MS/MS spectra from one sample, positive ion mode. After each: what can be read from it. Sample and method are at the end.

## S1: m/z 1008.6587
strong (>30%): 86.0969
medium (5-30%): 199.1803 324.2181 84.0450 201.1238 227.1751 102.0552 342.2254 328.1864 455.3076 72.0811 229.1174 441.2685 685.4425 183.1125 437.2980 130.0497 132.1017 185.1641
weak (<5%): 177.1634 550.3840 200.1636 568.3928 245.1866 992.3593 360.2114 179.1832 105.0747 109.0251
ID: Ion C51H90N7O13+, likely [M+H]+ of C51H89N7O13; structure open. (p = 0.96). It comes off at 367 s.
Candidates for C51H89N7O13 [M+H]+, with the chance of each: Surfactin A, CC(C)CCCCCCCC1CC(=O)NC(CCC(=O)O)C(=O)NC(CC(C)C)C(=O)NC(CC(C)C)C(=O)NC(C(C)C)C(=O)NC(CC(=O)O)C(=O)NC(CC(C)C)C(=O)NC(CC(C)C)C(=O)O1 30%; CCC(C)CCCCCCC1CC(=O)NC(CCC(=O)O)C(=O)NC(CC(C)C)C(=O)NC(CC(C)C)C(=O)NC(C(C)C)C(=O)NC(CC(=O)O)C(=O)NC(CC(C)C)C(=O)NC(C(C)CC)C(=O)O1 16%; CCC(C)CCCCCCC1CC(=O)NC(CCC(=O)O)C(=O)NC(CC(C)C)C(=O)NC(CC(C)C)C(=O)NC(C(C)C)C(=O)NC(CC(=O)O)C(=O)NC(CC(C)C)C(=O)NC(CC(C)C)C(=O)O1 16%; CCC(C)C1NC(=O)C(CC(C)C)NC(=O)C(CC(=O)O)NC(=O)C(C(C)C)NC(=O)C(CC(C)C)NC(=O)C(CC(C)C)NC(=O)C(CCC(=O)O)NC(=O)CC(CCCCCCCC(C)C)OC1=O 13%; none of these 25%
Peaks: 685.4425 C39H61N2O8+; 568.3928 C25H54N5O9+; 441.2685 C16H37N6O8+; 437.2980 C19H41N4O7+; 342.2254 C14H28N7O3+; 245.1866 C12H25N2O3+; 227.1751 C12H23N2O2+; 201.1238 C9H17N2O3+; 199.1803 C11H23N2O+; 183.1125 C9H15N2O2+; 177.1634 C13H21+; 132.1017 C6H14NO2+; 130.0497 C5H8NO3+; 102.0552 C4H8NO2+; 86.0969 C5H12N+; 84.0450 C4H6NO+; 72.0811 C4H10N+

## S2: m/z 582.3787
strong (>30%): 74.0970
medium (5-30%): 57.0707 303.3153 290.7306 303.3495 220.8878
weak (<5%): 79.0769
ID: Formula candidates: C35H52NO6+ 0.18. Fragments with one fitting formula: 74.0970 C4H12N+. It comes off at 365 s.

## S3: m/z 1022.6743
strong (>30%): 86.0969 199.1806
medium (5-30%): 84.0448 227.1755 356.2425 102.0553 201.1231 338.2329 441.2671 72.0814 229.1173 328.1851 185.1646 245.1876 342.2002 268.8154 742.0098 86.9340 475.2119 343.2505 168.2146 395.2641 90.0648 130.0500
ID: Ion C52H92N7O13+, likely [M+H]+ of C52H91N7O13; structure open. Class: Peptidomimetics. (p = 0.97). It comes off at 372 s.
Candidates for C52H91N7O13 [M+H]+, with the chance of each: Surfactin B, CC(C)CCCCCCCCC1CC(=O)NC(CCC(=O)O)C(=O)NC(CC(C)C)C(=O)NC(CC(C)C)C(=O)NC(C(C)C)C(=O)NC(CC(=O)O)C(=O)NC(CC(C)C)C(=O)NC(CC(C)C)C(=O)O1 30%; CCC(C)CCCCCCCC1CC(=O)NC(CCC(=O)O)C(=O)NC(CC(C)C)C(=O)NC(CC(C)C)C(=O)NC(C(C)C)C(=O)NC(CC(=O)O)C(=O)NC(CC(C)C)C(=O)NC(CC(C)C)C(=O)O1 13%; CCC(C)C1NC(=O)C(CC(C)C)NC(=O)C(CC(=O)O)NC(=O)C(C(C)C)NC(=O)C(CC(C)C)NC(=O)C(CC(C)C)NC(=O)C(CCC(=O)O)NC(=O)CC(CCCCCCCCC(C)C)OC1=O 12%; Surfactin, CCCCCCCCCCCC1CC(=O)NC(CCC(=O)O)C(=O)NC(CC(C)C)C(=O)NC(CC(C)C)C(=O)NC(C(C)C)C(=O)NC(CC(=O)O)C(=O)NC(CC(C)C)C(=O)NC(CC(C)C)C(=O)O1 10%; none of these 35%
Peaks: 475.2119 C29H31O6+; 441.2671 C16H37N6O8+; 395.2641 C19H39O8+; 356.2425 C17H32N4O4+•; 343.2505 C20H31N4O+; 338.2329 C19H32NO4+; 229.1173 C8H15N5O3+•; 227.1755 C12H23N2O2+; 201.1231 C9H17N2O3+; 199.1806 C11H23N2O+; 185.1646 C10H21N2O+; 130.0500 C5H8NO3+; 102.0553 C4H8NO2+; 86.0969 C5H12N+; 84.0448 C4H6NO+; 72.0814 C4H10N+

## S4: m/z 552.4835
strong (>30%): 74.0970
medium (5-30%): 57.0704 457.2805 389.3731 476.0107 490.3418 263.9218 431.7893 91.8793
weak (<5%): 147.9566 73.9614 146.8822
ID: Fragments with one fitting formula: 74.0970 C4H12N+, 57.0704 C4H9+. It comes off at 367 s.

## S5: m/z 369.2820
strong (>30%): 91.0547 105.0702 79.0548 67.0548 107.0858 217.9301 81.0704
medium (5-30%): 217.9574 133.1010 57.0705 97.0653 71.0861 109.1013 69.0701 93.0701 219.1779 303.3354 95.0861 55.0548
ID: Formula candidates: C22H41O2S+ 0.29. Fragments with one fitting formula: 133.1010 C10H13+, 109.1013 C8H13+, 107.0858 C8H11+, 105.0702 C8H9+, 97.0653 C6H9O+, 95.0861 C7H11+, 93.0701 C7H9+, 91.0547 C7H7+, 81.0704 C6H9+, 79.0548 C6H7+, 71.0861 C5H11+, 69.0701 C5H9+, 67.0548 C5H7+, 55.0548 C4H7+. Often a marker: 91.0547 (benzyl or tropylium); isomers are possible. It comes off at 366 s.

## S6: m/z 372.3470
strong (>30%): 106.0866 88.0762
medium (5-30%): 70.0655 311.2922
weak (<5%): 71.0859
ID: [M+H]+ of C22H45NO3; probably N,N-bis(2-hydroxyethyl)octadecanamide, CCCCCCCCCCCCCCCCCC(=O)N(CCO)CCO or a near isomer. (p = 0.77). It comes off at 370 s.
Candidates for C22H45NO3 [M+H]+, with the chance of each: N,N-bis(2-hydroxyethyl)octadecanamide, CCCCCCCCCCCCCCCCCC(=O)N(CCO)CCO 77%; none of these 23%
Peaks: 106.0866 C4H12NO2+; 88.0762 C4H10NO+; 70.0655 C4H8N+

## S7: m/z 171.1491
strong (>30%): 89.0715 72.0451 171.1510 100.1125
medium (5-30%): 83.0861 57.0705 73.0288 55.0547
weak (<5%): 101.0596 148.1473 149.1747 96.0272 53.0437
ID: Fragments with one fitting formula: 100.1125 C6H14N+, 89.0715 C3H9N2O+, 83.0861 C6H11+, 55.0547 C4H7+. It comes off at 371 s.

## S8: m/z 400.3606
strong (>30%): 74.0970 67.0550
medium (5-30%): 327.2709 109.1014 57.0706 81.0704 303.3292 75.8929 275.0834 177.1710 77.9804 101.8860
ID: Fragments with one fitting formula: 109.1014 C8H13+, 81.0704 C6H9+, 74.0970 C4H12N+. It comes off at 373 s.

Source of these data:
Organisms in the study include: Botrytis cinerea, Bacillus subtilis
Acquired on: Q Exactive HF
Preparation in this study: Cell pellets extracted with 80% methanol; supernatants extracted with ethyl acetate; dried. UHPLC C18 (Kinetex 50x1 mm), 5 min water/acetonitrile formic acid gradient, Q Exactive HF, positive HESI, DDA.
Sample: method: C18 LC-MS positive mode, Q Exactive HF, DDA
Project: Botrytis-Bacillus - Interaction
